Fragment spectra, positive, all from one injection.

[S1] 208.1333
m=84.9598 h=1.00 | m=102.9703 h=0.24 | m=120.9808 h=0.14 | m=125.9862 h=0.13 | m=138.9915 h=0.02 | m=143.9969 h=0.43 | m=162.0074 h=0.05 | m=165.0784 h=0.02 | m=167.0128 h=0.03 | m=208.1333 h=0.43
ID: Best ion formula, uncertain: C12H18NO2+. Some main peaks are unassigned, so the spectrum may be mixed. Retention 491 s.

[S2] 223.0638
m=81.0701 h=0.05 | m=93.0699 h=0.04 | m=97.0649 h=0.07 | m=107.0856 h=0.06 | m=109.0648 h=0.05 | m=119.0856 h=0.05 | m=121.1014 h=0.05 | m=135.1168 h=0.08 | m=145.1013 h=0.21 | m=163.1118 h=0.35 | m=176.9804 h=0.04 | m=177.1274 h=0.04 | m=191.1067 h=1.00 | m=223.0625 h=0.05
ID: Best ion formula, uncertain: C9H19S3+. This scan alone may not settle the call. Some main peaks are unassigned, so the spectrum may be mixed. Retention 491 s.

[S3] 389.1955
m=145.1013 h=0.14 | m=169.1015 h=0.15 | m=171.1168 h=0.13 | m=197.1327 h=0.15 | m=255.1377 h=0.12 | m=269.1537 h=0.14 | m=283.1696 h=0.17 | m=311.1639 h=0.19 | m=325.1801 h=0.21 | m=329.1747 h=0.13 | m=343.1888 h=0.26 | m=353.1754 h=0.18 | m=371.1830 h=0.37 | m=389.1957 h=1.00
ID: Best ion formula, uncertain: C22H29O6+. (p = 0.80). Retention 492 s.
Peaks:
145.1013 = C11H13+
169.1015 = C13H13+
171.1168 = C13H15+
197.1327 = C15H17+
255.1377 = C17H19O2+
269.1537 = C18H21O2+
283.1696 = C19H23O2+
311.1639 = C20H23O3+ (C2H6O3 lost)
325.1801 = C21H25O3+ (CH2O2 + H2O lost)
329.1747 = C20H25O4+ (C2H4O2 lost)
353.1754 = C22H25O4+ (2 H2O lost)
389.1957 = C22H29O6+ (precursor)

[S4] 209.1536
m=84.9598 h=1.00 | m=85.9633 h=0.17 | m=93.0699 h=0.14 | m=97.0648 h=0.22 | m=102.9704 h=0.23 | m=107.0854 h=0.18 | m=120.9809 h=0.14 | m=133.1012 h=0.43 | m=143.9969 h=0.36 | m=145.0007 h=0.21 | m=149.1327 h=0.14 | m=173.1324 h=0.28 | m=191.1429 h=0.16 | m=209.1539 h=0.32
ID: C13H21O2+; most likely C13H20O2 as [M+H]+. No structure assigned. (p = 0.78). Retention 493 s.
Peaks:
93.0699 = C7H9+
97.0648 = C6H9O+
107.0854 = C8H11+
133.1012 = C10H13+ (C3H8O2 lost)
149.1327 = C11H17+ (C2H4O2 lost)
173.1324 = C13H17+ (2 H2O lost)
191.1429 = C13H19O+ (H2O lost)
209.1539 = C13H21O2+ (precursor)
Candidates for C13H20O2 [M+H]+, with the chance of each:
CC(=O)C=CC12OC1(C)CCCC2(C)C: 0.10
CC(=O)C=CC1C(C)=CC(O)CC1(C)C: 0.06
other: 0.84

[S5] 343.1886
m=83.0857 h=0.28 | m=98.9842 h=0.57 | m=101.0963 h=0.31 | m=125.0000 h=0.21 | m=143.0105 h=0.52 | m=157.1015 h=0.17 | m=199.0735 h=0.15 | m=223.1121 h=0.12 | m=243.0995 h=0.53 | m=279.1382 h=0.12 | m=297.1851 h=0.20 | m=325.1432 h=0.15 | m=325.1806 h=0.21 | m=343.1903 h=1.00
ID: [M+H]+ of C14H31O7P; a weak lead is bis(2-butoxyethyl) 2-hydroxyethyl phosphate, CCCCOCCOP(=O)(OCCO)OCCOCCCC or something close to it. (p = 0.51). Retention 494 s.
Peaks:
83.0857 = C6H11+
98.9842 = H4O4P+
101.0963 = C6H13O+
125.0000 = C2H6O4P+
143.0105 = C2H8O5P+
157.1015 = C12H13+
199.0735 = C6H16O5P+
243.0995 = C8H20O6P+
343.1903 = C14H32O7P+ (precursor)
Candidates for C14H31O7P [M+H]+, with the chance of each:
bis(2-butoxyethyl) 2-hydroxyethyl phosphate, CCCCOCCOP(=O)(OCCO)OCCOCCCC: 0.23
other: 0.77

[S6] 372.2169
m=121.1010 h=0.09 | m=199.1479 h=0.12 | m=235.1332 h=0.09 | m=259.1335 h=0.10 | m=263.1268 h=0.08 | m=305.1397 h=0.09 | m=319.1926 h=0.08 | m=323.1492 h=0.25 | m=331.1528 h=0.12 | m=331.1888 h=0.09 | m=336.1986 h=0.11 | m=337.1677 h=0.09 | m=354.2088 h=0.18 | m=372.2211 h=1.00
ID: Low-mass fragments fit 121.1010 C9H13+. No formula scored well. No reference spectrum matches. Retention 497 s.

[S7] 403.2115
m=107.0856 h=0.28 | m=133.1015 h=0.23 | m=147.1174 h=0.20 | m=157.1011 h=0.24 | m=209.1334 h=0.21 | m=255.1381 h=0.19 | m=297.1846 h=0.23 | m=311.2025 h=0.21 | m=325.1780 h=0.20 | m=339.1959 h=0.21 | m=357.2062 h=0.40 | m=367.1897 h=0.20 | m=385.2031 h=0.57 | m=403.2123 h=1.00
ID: Composition C23H31O6+; not identified further. (p = 0.99). Retention 498 s.
Peaks:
107.0856 = C8H11+
133.1015 = C10H13+
147.1174 = C11H15+
157.1011 = C12H13+
209.1334 = C16H17+
255.1381 = C17H19O2+
297.1846 = C20H25O2+
339.1959 = C22H27O3+ (CH2O2 + H2O lost)
357.2062 = C22H29O4+ (CH2O2 lost)
367.1897 = C23H27O4+ (2 H2O lost)
403.2123 = C23H31O6+ (precursor)

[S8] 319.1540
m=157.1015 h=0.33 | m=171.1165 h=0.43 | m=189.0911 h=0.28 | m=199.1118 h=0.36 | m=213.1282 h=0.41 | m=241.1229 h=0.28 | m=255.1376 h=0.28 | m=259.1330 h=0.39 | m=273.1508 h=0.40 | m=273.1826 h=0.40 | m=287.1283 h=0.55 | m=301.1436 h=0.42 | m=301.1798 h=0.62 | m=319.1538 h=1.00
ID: Composition C18H23O5+; not identified further. (p = 1.00). Retention 502 s.
Peaks:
157.1015 = C12H13+
171.1165 = C13H15+
189.0911 = C12H13O2+
199.1118 = C14H15O+
213.1282 = C15H17O+
241.1229 = C16H17O2+ (C2H6O3 lost)
255.1376 = C17H19O2+ (CH2O2 + H2O lost)
259.1330 = C16H19O3+ (C2H4O2 lost)
287.1283 = C17H19O4+ (CH4O lost)
301.1436 = C18H21O4+ (H2O lost)
319.1538 = C18H23O5+ (precursor)

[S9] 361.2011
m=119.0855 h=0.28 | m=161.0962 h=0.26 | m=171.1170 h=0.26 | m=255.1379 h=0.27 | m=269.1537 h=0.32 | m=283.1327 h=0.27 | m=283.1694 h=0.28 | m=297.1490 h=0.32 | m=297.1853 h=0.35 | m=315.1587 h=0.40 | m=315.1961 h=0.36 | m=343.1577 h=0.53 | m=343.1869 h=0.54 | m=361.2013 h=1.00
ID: Composition C21H29O5+; not identified further. (p = 1.00). Retention 503 s.
Peaks:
119.0855 = C9H11+
161.0962 = C11H13O+
171.1170 = C13H15+
255.1379 = C17H19O2+
269.1537 = C18H21O2+ (C3H8O3 lost)
283.1327 = C18H19O3+ (C3H10O2 lost)
283.1694 = C19H23O2+ (C2H6O3 lost)
297.1490 = C19H21O3+ (C2H8O2 lost)
297.1853 = C20H25O2+ (CH2O2 + H2O lost)
315.1587 = C19H23O4+ (C2H6O lost)
315.1961 = C20H27O3+ (CH2O2 lost)
361.2013 = C21H29O5+ (precursor)

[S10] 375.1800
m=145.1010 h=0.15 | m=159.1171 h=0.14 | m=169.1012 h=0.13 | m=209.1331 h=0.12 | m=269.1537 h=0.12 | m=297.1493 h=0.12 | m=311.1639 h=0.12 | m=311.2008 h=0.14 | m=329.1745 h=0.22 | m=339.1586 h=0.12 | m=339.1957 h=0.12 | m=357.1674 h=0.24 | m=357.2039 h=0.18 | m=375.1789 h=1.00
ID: Composition C21H27O6+; not identified further. (p = 1.00). Retention 503 s.
Peaks:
145.1010 = C11H13+
159.1171 = C12H15+
169.1012 = C13H13+
209.1331 = C16H17+
269.1537 = C18H21O2+
297.1493 = C19H21O3+ (C2H6O3 lost)
311.1639 = C20H23O3+ (CH2O2 + H2O lost)
329.1745 = C20H25O4+ (CH2O2 lost)
339.1586 = C21H23O4+ (2 H2O lost)
375.1789 = C21H27O6+ (precursor)

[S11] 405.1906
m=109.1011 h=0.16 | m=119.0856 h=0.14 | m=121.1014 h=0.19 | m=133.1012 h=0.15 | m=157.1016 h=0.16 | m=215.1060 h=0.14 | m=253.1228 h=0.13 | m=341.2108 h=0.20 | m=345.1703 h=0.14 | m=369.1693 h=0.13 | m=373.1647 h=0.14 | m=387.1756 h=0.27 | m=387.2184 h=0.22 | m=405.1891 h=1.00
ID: Composition C22H29O7+; not identified further. (p = 0.95). Retention 504 s.
Peaks:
109.1011 = C8H13+
119.0856 = C9H11+
121.1014 = C9H13+
133.1012 = C10H13+
157.1016 = C12H13+
215.1060 = C14H15O2+
253.1228 = C17H17O2+
345.1703 = C20H25O5+ (C2H4O2 lost)
369.1693 = C22H25O5+ (2 H2O lost)
373.1647 = C21H25O6+ (CH4O lost)
405.1891 = C22H29O7+ (precursor)
Candidates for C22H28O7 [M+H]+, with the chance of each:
C=C1C(=O)C23CC1CCC2C12COC(O)C1C(C)(C)C(OC(C)=O)CC2OC3=O: 0.15
CC(=O)OC1OCC23C(CCC(C)(C)C12)OC(=O)C12CC(CC(=O)C13)C(C)C2=O: 0.04
other: 0.81

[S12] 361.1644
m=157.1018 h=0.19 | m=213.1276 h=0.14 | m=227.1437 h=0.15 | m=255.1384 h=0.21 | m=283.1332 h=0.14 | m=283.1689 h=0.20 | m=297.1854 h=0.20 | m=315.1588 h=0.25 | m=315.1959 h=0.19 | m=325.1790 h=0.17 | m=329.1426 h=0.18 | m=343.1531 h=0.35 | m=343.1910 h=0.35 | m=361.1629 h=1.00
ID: C20H25O6+; most likely C20H24O6 as [M+H]+. No structure assigned. (p = 0.74). Retention 504 s.
Peaks:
157.1018 = C12H13+
213.1276 = C15H17O+
227.1437 = C16H19O+
255.1384 = C17H19O2+
283.1332 = C18H19O3+ (C2H6O3 lost)
283.1689 = C19H23O2+ (CH2O4 lost)
315.1588 = C19H23O4+ (CH2O2 lost)
361.1629 = C20H25O6+ (precursor)

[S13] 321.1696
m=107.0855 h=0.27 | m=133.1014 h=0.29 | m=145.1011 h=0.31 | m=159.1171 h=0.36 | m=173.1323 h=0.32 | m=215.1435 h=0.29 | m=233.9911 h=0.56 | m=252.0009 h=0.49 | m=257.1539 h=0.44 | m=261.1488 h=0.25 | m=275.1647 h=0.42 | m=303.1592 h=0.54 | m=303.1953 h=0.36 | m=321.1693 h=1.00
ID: Composition C18H25O5+; not identified further. (p = 1.00). Retention 507 s.
Peaks:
107.0855 = C8H11+
133.1014 = C10H13+
145.1011 = C11H13+
159.1171 = C12H15+
173.1323 = C13H17+
215.1435 = C15H19O+
257.1539 = C17H21O2+ (CH2O2 + H2O lost)
261.1488 = C16H21O3+ (C2H4O2 lost)
275.1647 = C17H23O3+ (CH2O2 lost)
303.1592 = C18H23O4+ (H2O lost)
321.1693 = C18H25O5+ (precursor)

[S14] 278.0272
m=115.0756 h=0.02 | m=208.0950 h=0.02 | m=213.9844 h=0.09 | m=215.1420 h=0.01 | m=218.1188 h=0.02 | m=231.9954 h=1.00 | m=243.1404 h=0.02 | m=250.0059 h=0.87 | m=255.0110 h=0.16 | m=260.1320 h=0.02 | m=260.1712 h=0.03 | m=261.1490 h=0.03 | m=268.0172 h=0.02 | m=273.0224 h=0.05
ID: Likely metal adduct ion. (p = 0.59). Retention 508 s.

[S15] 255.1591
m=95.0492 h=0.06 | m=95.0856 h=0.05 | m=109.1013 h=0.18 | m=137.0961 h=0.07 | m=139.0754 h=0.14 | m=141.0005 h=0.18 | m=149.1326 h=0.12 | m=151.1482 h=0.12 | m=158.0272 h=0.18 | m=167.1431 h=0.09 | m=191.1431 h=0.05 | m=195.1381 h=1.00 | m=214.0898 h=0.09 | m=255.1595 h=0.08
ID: C14H23O4+; most likely C14H22O4 as [M+H]+. No structure assigned. (p = 0.88). Retention 508 s.
Peaks:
95.0492 = C6H7O+
95.0856 = C7H11+
109.1013 = C8H13+
137.0961 = C9H13O+
139.0754 = C8H11O2+
149.1326 = C11H17+
151.1482 = C11H19+
167.1431 = C11H19O+ (C3H4O3 lost)
191.1431 = C13H19O+ (CH2O2 + H2O lost)
195.1381 = C12H19O2+ (C2H4O2 lost)
255.1595 = C14H23O4+ (precursor)

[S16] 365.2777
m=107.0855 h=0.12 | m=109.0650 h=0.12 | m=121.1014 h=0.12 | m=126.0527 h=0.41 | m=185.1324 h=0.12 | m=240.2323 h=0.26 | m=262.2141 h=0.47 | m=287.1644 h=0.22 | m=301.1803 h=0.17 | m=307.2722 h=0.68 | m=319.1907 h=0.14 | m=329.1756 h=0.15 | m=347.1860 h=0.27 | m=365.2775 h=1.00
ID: [M+Na]+ of C19H38N2O3; a weak lead is Lauramidopropyl betaine, CCCCCCCCCCCC(=O)NCCC[N+](C)(C)CC(=O)[O-] or something close to it. (p = 0.64). Retention 516 s.
Peaks:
107.0855 = C8H11+
109.0650 = C7H9O+
121.1014 = C9H13+
126.0527 = C4H9NNaO2+
185.1324 = C14H17+
240.2323 = C15H30NO+
262.2141 = C15H29NNaO+
307.2722 = C17H36N2NaO+ (C2H2O2 lost)
365.2775 = C19H38N2NaO3+ (precursor)
Candidates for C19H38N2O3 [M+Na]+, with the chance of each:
Lauramidopropyl betaine, CCCCCCCCCCCC(=O)NCCC[N+](C)(C)CC(=O)[O-]: 0.45
other: 0.55

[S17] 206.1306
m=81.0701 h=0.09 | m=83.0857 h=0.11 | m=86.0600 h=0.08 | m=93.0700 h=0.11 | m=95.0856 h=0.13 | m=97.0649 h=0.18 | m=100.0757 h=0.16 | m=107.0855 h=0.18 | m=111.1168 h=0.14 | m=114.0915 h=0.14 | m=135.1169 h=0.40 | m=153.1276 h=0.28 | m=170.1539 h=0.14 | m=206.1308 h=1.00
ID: Best ion formula, uncertain: C10H21ClNO+. (p = 0.80). Retention 517 s.
Peaks:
81.0701 = C6H9+
83.0857 = C6H11+
86.0600 = C4H8NO+
93.0700 = C7H9+
95.0856 = C7H11+
97.0649 = C6H9O+
100.0757 = C5H10NO+
107.0855 = C8H11+ (C2H10ClNO lost)
111.1168 = C8H15+ (C2H6ClNO lost)
114.0915 = C6H12NO+ (C4H9Cl lost)
170.1539 = C10H20NO+ (HCl lost)
206.1308 = C10H21ClNO+ (precursor)

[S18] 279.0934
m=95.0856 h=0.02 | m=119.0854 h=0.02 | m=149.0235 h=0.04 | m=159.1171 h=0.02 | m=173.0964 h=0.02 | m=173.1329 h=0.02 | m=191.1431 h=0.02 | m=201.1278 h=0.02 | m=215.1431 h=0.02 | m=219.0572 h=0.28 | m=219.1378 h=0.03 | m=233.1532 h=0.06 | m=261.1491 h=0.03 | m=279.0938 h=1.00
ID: Composition C18H16OP+; not identified further. Retention 519 s.

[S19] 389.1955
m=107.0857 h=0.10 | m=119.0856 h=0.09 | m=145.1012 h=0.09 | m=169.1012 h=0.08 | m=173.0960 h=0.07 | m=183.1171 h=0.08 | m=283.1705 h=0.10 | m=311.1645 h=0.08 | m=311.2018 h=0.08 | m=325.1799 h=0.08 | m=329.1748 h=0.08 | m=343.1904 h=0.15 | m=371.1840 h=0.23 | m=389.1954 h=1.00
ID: Composition C22H29O6+; not identified further. (p = 1.00). Retention 519 s.
Peaks:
107.0857 = C8H11+
119.0856 = C9H11+
145.1012 = C11H13+
169.1012 = C13H13+
173.0960 = C12H13O+
183.1171 = C14H15+
283.1705 = C19H23O2+
311.1645 = C20H23O3+ (C2H6O3 lost)
311.2018 = C21H27O2+ (CH2O4 lost)
325.1799 = C21H25O3+ (CH2O2 + H2O lost)
329.1748 = C20H25O4+ (C2H4O2 lost)
343.1904 = C21H27O4+ (CH2O2 lost)
389.1954 = C22H29O6+ (precursor)

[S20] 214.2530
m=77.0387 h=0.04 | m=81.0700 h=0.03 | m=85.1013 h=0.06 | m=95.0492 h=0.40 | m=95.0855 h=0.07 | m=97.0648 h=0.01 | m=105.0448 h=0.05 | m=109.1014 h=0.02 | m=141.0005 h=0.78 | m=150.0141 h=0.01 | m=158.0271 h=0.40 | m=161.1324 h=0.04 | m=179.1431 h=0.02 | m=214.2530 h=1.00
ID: Best ion formula, uncertain: C14H32N+. Some main peaks are unassigned, so the spectrum may be mixed. Retention 521 s.

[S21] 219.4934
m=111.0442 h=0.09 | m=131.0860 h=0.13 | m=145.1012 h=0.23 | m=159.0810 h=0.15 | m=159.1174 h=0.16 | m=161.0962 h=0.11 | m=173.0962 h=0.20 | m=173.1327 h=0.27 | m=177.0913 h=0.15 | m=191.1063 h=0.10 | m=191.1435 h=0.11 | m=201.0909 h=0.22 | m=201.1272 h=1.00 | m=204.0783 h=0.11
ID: No formula scored well. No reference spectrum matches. Retention 525 s.

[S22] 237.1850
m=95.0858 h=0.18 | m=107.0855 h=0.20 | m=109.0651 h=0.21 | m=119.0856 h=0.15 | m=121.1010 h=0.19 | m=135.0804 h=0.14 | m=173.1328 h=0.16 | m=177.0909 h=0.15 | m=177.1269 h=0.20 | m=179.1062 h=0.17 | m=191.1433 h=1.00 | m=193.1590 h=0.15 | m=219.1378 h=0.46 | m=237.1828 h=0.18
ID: C15H25O2+; most likely C15H24O2 as [M+H]+. No structure assigned. (p = 0.76). Retention 530 s.
Peaks:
95.0858 = C7H11+
107.0855 = C8H11+
109.0651 = C7H9O+
119.0856 = C9H11+
121.1010 = C9H13+
135.0804 = C9H11O+
173.1328 = C13H17+ (C2H8O2 lost)
177.1269 = C12H17O+ (C3H8O lost)
179.1062 = C11H15O2+ (C4H10 lost)
191.1433 = C13H19O+ (C2H6O lost)
193.1590 = C13H21O+ (C2H4O lost)
237.1828 = C15H25O2+ (precursor)

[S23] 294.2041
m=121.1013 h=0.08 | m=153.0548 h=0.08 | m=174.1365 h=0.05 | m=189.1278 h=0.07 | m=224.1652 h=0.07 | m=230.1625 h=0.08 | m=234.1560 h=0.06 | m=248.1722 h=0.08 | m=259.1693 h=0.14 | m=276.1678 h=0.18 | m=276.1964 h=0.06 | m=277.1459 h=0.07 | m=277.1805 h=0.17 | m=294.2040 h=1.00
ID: Composition C15H29NNaO3+; not identified further. This ion alone may not settle the call. Retention 533 s.

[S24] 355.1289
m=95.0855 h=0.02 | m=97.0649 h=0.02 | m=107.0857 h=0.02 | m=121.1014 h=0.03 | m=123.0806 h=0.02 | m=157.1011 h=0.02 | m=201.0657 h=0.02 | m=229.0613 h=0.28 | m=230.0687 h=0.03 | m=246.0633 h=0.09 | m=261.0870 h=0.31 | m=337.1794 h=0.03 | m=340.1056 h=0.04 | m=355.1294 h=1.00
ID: C19H19N2O5+; most likely C19H18N2O5 as [M+H]+. No structure assigned. (p = 0.84). Retention 535 s.
Peaks:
95.0855 = C7H11+
97.0649 = C6H9O+
107.0857 = C8H11+
121.1014 = C9H13+
123.0806 = C8H11O+
157.1011 = C12H13+
201.0657 = C11H9N2O2+
229.0613 = C12H9N2O3+
246.0633 = C12H10N2O4+•
261.0870 = C13H13N2O4+ (C6H6O lost)
340.1056 = C18H16N2O5+•
355.1294 = C19H19N2O5+ (precursor)

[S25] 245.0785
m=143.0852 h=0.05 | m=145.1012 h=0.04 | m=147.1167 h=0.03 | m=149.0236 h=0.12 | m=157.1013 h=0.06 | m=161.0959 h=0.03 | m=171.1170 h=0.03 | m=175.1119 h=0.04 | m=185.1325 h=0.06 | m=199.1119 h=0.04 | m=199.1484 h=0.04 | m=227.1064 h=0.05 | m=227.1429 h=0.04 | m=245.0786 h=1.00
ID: C12H14NaO4+; most likely C12H14O4 as [M+Na]+. No structure assigned. Retention 537 s.

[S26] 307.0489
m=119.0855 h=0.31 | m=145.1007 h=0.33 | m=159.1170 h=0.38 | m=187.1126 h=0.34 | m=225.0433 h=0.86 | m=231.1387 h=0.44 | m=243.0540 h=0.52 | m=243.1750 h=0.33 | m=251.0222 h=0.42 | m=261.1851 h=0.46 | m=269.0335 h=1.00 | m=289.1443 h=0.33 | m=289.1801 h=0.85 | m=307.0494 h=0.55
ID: Likely metal adduct ion. This scan alone may not settle the call. (p = 0.86). Retention 538 s.

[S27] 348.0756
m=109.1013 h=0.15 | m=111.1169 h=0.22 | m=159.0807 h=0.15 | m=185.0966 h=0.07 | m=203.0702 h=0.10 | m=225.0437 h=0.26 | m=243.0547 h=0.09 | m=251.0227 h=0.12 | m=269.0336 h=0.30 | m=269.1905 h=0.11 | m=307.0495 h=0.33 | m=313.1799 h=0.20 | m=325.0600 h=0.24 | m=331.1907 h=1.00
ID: Low-mass fragments fit 111.1169 C8H15+, 109.1013 C8H13+. No formula scored well. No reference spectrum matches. Retention 539 s.

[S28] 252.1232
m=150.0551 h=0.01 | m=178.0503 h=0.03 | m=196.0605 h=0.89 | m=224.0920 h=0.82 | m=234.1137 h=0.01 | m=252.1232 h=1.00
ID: Likely CCOC(=O)c1cc(C(=O)OCC)c(C)nc1C (C13H17NO4, [M+H]+). Likely class: Pyridines and derivatives. (p = 0.73). Retention 541 s.
Peaks:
196.0605 = C9H10NO4+ (C4H8 lost)
224.0920 = C11H14NO4+ (C2H4 lost)
252.1232 = C13H18NO4+ (precursor)
Candidates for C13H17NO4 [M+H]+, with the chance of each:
CCOC(=O)c1cc(C(=O)OCC)c(C)nc1C: 0.73
diethyl 2-ethylpyridine-3,5-dicarboxylate, CCOC(=O)c1cnc(CC)c(C(=O)OCC)c1: 0.08
other: 0.19

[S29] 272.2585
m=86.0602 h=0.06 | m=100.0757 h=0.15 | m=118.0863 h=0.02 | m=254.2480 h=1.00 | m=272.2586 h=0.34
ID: C16H34NO2+; most likely C16H33NO2 as [M+H]+. No structure assigned. (p = 0.81). Retention 543 s.
Peaks:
86.0602 = C4H8NO+
100.0757 = C5H10NO+
254.2480 = C16H32NO+ (H2O lost)
272.2586 = C16H34NO2+ (precursor)
Candidates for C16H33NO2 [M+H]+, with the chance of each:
CCCCCCCCCCCCN1CCOC(O)C1 (in silico): 0.11
other: 0.89

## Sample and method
Source given for the study: environmental samples
MS platform: Q Exactive
Sample: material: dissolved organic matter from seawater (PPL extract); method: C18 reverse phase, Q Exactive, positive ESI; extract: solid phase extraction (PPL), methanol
Project: Lab ETNP 2017 and 2018
